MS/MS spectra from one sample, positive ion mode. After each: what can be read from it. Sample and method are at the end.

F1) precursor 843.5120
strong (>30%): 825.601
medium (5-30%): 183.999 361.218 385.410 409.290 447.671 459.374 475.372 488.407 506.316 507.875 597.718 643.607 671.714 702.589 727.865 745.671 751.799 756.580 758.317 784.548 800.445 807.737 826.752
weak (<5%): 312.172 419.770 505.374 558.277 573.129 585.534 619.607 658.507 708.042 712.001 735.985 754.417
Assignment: Ion formula probably C48H76O10P+. Another ion of the same compound would help confirm this. Some main peaks are unassigned, so the spectrum may be mixed. RT = 36.0 min

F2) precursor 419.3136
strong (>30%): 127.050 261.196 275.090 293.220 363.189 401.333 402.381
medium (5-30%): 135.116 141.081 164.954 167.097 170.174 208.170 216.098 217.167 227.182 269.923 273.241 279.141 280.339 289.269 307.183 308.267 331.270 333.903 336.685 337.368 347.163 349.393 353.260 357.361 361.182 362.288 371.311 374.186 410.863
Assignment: Ion formula C26H43O4+; adduct and structure open. A better scan would help confirm this. Some main peaks are unassigned, so the spectrum may be mixed. RT = 36.0 min

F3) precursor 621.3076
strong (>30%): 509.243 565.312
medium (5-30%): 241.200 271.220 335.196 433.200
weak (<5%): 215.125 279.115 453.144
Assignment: Ion formula C33H51O7P2+; adduct and structure open. A better scan would help confirm this. RT = 36.1 min

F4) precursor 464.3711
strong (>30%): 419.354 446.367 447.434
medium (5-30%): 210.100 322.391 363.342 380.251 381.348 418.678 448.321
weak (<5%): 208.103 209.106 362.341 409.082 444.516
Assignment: Ion formula probably C28H50NO4+. A better scan would help confirm this. RT = 36.2 min

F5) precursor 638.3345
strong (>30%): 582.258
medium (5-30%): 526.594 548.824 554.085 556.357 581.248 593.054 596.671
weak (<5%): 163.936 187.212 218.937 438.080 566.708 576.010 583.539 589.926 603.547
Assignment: Ion formula probably C33H54NO7P2+. Another ion of the same compound would help confirm this. Some main peaks are unassigned, so the spectrum may be mixed. RT = 36.4 min

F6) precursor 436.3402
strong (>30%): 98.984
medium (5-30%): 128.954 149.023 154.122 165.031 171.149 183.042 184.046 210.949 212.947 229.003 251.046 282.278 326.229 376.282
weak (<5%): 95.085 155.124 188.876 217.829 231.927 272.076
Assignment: Ion formula probably C26H46NO4+. A better scan would help confirm this. Some main peaks are unassigned, so the spectrum may be mixed. RT = 36.4 min

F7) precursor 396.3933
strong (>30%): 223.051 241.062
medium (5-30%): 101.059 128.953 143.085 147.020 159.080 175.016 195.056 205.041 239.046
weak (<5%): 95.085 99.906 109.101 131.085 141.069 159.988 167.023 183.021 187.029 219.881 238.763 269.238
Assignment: By mass alone: 143.085 C11H11+, 101.059 C5H9O2+. No formula scored well. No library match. RT = 36.5 min

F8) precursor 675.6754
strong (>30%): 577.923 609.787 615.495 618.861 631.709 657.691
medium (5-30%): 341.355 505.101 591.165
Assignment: Reads as inorganic or metal-containing ion. RT = 36.6 min

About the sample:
Organism: Mus musculus
Instrument: LTQ Orbitrap Velos
Study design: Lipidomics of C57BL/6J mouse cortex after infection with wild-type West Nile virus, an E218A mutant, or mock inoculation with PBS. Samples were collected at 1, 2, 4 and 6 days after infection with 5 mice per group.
This injection: material: brain cortex; strain: C57BL/6J; method: LC-MS/MS lipidomics, positive mode, C18 150 mm; time: 2 days; extract: MPLEx chloroform/methanol, lipid phase; treatment: mock (PBS)
Study: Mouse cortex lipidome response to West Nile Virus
